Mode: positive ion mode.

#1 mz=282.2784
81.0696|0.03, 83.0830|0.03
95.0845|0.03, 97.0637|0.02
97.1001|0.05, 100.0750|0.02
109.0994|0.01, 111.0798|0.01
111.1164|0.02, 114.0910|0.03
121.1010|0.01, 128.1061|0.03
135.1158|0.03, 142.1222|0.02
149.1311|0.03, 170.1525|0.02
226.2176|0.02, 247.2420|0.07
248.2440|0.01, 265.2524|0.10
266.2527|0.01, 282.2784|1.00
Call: A weak lead: FA 18:1 amide, C18H35NO, [M+H]+. (p = 0.51). Retention 565 s.
Peak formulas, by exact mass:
  81.0696 C6H9+
  95.0845 C7H11+
  97.0637 C6H9O+
  97.1001 C7H13+
  100.0750 C5H10NO+
  111.0798 C7H11O+
  111.1164 C8H15+
  114.0910 C6H12NO+
  121.1010 C9H13+
  128.1061 C7H14NO+
  135.1158 C10H15+
  142.1222 C8H16NO+
  149.1311 C11H17+
  170.1525 C10H20NO+
  226.2176 C14H28NO+ (loss of C4H8)
  247.2420 C18H31+ (loss of H2O + NH3)
  265.2524 C18H33O+ (loss of NH3)
  282.2784 C18H36NO+ precursor

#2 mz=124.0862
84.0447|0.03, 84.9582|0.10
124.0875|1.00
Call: Best ion formula, uncertain: C6H10N3+. This scan alone may not settle the call. Retention 571 s.

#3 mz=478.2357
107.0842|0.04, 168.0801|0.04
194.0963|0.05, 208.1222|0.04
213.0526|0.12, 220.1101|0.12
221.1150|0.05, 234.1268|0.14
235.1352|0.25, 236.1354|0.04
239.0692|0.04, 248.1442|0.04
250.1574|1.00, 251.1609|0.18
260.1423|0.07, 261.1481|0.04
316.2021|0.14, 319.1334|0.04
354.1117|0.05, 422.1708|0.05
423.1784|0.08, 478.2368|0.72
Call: Reads as siloxane background ion. This scan alone may not settle the call. (p = 0.93). Retention 543 s.

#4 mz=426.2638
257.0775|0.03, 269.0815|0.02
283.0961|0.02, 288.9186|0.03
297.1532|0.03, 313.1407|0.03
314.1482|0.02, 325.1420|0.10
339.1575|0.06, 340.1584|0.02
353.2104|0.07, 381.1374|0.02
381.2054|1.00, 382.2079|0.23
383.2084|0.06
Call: Best ion formula, uncertain: C26H36NO4+. This scan alone may not settle the call. (p = 0.72). Retention 534 s.
Peak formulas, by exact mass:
  325.1420 C20H21O4+
  339.1575 C21H23O4+ (loss of C5H13N)
  353.2104 C23H29O3+ (loss of C3H7NO)
  381.2054 C24H29O4+ (loss of C2H7N)

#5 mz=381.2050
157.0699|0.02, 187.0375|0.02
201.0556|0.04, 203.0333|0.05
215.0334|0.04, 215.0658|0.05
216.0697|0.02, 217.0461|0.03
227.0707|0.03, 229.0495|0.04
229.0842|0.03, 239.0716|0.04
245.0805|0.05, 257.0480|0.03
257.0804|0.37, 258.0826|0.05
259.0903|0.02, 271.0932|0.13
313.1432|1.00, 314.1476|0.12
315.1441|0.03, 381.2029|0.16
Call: Ion C24H29O4+, likely [M+H]+ of C24H28O4; structure open. (p = 0.85). Retention 565 s.
Peak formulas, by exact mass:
  203.0333 C11H7O4+
  215.0334 C12H7O4+
  229.0495 C13H9O4+
  245.0805 C14H13O4+
  257.0804 C15H13O4+
  313.1432 C19H21O4+ (loss of C5H8)
  381.2029 C24H29O4+ precursor
Chance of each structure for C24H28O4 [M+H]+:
  Ponfolin, C=CC(C)(C)Oc1c2c(c(C(C)(C)C=C)c3oc(=O)ccc13)OC(C)(C)C=C2, p=0.48
  Clausarin, C=CC(C)(C)c1cc2c(O)c3c(c(C(C)(C)C=C)c2oc1=O)OC(C)(C)C=C3, p=0.06
  other, p=0.46

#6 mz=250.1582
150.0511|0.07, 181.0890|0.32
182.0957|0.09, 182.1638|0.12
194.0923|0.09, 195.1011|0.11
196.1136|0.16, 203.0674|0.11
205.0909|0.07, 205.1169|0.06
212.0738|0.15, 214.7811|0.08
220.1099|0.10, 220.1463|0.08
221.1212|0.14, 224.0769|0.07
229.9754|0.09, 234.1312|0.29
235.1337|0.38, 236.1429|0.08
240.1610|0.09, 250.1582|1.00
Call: Ion C18H20N+, likely [M+H]+ of C18H19N; structure open. Retention 565 s.

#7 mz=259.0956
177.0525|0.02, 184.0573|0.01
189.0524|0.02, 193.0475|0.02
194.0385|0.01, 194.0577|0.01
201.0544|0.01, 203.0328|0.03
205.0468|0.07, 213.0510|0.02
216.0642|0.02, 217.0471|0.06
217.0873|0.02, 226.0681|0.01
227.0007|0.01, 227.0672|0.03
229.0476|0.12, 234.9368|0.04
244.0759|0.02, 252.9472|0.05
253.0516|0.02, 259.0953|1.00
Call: The ion is C15H15O4+. Retention 555 s.

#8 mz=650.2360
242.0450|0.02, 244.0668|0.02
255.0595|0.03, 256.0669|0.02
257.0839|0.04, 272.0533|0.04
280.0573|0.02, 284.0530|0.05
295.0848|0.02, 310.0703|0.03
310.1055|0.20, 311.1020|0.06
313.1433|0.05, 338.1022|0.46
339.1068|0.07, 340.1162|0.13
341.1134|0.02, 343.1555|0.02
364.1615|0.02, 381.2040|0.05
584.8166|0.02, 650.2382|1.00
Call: Ion C38H36NO9+, likely [M+H]+ of C38H35NO9; structure open. (p = 0.72). Retention 568 s.
Peak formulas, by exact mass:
  242.0450 C13H8NO4+
  244.0668 C6H14NO9+
  256.0669 C7H14NO9+
  272.0533 C14H10NO5+
  284.0530 C15H10NO5+
  310.0703 C17H12NO5+
  310.1055 C18H16NO4+
  313.1433 C19H21O4+
  338.1022 C19H16NO5+
  340.1162 C19H18NO5+
  343.1555 C20H23O5+
  381.2040 C24H29O4+
  650.2382 C38H36NO9+ precursor

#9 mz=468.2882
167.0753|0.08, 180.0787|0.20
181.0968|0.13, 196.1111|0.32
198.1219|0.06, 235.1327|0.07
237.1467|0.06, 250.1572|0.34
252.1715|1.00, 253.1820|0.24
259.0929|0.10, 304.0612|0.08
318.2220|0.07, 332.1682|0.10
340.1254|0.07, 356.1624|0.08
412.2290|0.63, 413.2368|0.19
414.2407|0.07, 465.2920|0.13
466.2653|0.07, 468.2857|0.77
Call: Candidate ion formulas, none certain: C24H42N3O4S+ 0.08. Retention 552 s.

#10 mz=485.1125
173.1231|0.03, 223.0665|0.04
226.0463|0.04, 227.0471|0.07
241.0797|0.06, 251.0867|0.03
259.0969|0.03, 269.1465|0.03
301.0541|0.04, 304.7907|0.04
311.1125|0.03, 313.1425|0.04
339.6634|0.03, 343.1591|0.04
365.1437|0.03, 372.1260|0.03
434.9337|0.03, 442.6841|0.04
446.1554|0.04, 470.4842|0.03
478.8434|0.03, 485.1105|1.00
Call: Best ion formula, uncertain: C23H21F3N2NaO3S+. Another ion of the same compound would help confirm this. Retention 546 s.

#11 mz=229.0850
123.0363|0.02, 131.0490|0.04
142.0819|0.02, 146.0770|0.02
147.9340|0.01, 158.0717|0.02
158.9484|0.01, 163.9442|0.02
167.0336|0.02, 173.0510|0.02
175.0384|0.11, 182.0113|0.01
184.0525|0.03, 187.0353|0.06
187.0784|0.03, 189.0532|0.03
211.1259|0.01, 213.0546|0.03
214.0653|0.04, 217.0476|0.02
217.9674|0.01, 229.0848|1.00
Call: Best ion formula, uncertain: C14H13O3+. Retention 565 s.

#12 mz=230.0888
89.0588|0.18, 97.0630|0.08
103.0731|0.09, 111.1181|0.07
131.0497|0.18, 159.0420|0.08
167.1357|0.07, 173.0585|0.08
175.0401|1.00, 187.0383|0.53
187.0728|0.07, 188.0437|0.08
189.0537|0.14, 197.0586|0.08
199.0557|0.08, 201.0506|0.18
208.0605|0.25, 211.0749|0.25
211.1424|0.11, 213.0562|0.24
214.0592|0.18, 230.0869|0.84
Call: Ion C14H13O3+, likely [M+H]+ of C14H12O3; structure open. The selected precursor is its M+1 isotope peak. (p = 0.86). Retention 539 s.

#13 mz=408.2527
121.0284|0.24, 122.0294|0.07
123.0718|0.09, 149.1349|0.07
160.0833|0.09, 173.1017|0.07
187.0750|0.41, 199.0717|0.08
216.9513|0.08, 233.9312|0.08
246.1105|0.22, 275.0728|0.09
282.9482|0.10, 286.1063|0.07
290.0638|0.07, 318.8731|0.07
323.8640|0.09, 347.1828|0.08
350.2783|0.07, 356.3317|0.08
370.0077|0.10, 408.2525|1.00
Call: Best ion formula, uncertain: C26H34NO3+. Retention 553 s.

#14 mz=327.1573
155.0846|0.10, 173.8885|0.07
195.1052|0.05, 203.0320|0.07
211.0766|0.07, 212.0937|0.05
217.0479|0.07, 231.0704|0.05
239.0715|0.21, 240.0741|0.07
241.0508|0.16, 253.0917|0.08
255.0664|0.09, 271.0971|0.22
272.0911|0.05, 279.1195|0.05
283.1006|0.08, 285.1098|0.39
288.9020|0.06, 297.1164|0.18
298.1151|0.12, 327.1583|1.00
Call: Best ion formula, uncertain: C20H23O4+. (p = 0.85). Retention 551 s.
Peak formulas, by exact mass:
  155.0846 C12H11+
  203.0320 C11H7O4+
  211.0766 C14H11O2+
  217.0479 C12H9O4+
  239.0715 C15H11O3+ (loss of C5H12O)
  241.0508 C14H9O4+ (loss of C6H14)
  255.0664 C15H11O4+ (loss of C5H12)
  271.0971 C16H15O4+ (loss of C4H8)
  285.1098 C17H17O4+ (loss of C3H6)
  327.1583 C20H23O4+ precursor
Chance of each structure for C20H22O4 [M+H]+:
  Dentatin, C=CC(C)(C)c1c2c(c(OC)c3ccc(=O)oc13)C=CC(C)(C)O2, p=0.23
  C=CCc1cc(OC)c(O)c(-c2cc(CC=C)c(O)c(OC)c2)c1, p=0.13
  C=CCc1cc(O)c(O)c(-c2cc(CC=C)cc(OC)c2OC)c1, p=0.08
  C=CCc1cc(O)c(-c2c(O)cc(CC=C)cc2OC)c(OC)c1, p=0.04
  other, p=0.52

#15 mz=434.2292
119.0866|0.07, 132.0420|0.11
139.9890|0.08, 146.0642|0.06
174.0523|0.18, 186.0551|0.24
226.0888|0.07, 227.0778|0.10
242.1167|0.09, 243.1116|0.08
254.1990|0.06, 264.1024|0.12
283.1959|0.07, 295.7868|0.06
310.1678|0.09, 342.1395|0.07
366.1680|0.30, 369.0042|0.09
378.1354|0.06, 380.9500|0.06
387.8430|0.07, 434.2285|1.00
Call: Mass differences fit C5H8 to 366.1680. Retention 557 s.

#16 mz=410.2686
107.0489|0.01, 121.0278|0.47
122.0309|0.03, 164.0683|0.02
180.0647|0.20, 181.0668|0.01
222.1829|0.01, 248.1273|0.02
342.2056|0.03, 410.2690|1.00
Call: Best ion formula, uncertain: C26H36NO3+. (p = 0.81). Retention 529 s.
Peak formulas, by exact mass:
  121.0278 C7H5O2+
  180.0647 C9H10NO3+
  248.1273 C14H18NO3+
  342.2056 C21H28NO3+ (loss of C5H8)
  410.2690 C26H36NO3+ precursor

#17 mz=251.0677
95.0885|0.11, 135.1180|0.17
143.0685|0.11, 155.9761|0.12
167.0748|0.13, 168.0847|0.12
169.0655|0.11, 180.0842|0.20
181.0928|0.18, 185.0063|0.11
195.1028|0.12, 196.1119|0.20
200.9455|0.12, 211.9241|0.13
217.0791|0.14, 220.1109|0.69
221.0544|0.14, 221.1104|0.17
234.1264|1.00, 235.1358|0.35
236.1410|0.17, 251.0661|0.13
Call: The ion is C14H12NaO3+. Another ion of the same compound would help confirm this. Much of the strong signal is not assigned to this ion. Retention 553 s.

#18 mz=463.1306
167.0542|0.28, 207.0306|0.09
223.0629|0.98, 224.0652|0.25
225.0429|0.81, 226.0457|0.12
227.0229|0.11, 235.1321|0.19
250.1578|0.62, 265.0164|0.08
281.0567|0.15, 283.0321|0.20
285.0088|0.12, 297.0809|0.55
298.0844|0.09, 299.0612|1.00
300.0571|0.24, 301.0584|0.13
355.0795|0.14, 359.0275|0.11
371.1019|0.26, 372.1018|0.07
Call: Reads as siloxane background ion. (p = 0.95). Retention 547 s.

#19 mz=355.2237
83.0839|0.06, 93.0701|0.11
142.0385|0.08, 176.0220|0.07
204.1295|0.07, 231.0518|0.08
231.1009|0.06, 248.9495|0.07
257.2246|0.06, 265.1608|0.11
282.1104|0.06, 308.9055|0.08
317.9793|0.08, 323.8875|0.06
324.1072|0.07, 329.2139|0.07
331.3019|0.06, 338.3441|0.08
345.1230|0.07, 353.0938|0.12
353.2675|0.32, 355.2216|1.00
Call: Best ion formula, uncertain: C21H32NaO3+. Another ion of the same compound would help confirm this. Retention 551 s.

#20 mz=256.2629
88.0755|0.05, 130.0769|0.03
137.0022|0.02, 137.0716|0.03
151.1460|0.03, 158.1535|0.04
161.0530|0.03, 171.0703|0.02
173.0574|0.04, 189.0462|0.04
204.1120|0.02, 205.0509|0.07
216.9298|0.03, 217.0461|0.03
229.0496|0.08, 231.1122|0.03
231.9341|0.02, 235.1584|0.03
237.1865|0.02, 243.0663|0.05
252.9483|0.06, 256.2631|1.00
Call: Best ion formula, uncertain: C16H34NO+. This scan alone may not settle the call. Retention 547 s.

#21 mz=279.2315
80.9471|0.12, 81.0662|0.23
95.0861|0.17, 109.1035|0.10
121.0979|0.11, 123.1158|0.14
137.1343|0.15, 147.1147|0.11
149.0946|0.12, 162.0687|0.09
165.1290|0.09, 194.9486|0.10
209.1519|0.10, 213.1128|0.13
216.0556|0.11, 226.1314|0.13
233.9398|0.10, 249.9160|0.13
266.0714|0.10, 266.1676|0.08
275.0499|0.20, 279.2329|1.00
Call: Best ion formula, uncertain: C18H31O2+. Retention 539 s.

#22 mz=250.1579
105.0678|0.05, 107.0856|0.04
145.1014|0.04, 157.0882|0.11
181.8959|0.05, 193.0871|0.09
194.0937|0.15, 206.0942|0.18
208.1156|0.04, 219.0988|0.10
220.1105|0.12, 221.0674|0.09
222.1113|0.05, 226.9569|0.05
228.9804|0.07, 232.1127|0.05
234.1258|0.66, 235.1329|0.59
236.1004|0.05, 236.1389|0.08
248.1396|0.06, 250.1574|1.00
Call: Ion C18H20N+, likely [M+H]+ of C18H19N; structure open. Retention 545 s.

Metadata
Sample origin: Citrus sinensis
Instrument: maXis 4G
Preparation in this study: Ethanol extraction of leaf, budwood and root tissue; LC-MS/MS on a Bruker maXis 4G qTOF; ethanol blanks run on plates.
Run details: material: Roots; extract: ethanol; strain: Hamlin scion
Title: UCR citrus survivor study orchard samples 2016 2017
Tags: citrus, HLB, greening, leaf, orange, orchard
